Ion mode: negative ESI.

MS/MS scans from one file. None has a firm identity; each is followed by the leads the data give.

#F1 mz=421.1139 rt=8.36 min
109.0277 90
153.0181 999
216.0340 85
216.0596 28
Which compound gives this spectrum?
Ion formula probably C20H21O10-.

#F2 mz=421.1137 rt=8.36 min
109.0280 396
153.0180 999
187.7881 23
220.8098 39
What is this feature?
Ion C20H21O10-, likely [M-H]- of C20H22O10; structure open.

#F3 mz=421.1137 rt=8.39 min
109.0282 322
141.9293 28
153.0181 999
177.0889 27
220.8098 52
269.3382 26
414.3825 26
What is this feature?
Composition C20H21O10-; not identified further. A better scan would help confirm this.

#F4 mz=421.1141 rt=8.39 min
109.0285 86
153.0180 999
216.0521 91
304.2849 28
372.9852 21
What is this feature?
Ion C20H21O10-, likely [M-H]- of C20H22O10; structure open.

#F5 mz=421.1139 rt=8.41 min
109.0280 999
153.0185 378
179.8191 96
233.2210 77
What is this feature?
Ion C20H21O10-, likely [M-H]- of C20H22O10; structure open. Much of the strong signal is not assigned to this ion.

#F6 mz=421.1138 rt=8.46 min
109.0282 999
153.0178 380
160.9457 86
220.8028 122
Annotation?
Composition C20H21O10-; not identified further. A better scan would help confirm this.

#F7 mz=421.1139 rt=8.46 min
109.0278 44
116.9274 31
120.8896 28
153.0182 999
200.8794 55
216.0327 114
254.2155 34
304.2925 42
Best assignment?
Ion C20H21O10-, likely [M-H]- of C20H22O10; structure open.

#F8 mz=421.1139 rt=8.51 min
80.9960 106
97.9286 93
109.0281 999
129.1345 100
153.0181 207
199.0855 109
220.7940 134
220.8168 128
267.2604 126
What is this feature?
Composition C20H21O10-; not identified further. A better scan would help confirm this.

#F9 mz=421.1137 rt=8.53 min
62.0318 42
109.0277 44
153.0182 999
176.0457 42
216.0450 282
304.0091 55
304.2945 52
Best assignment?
Composition C20H21O10-; not identified further. A better scan would help confirm this.
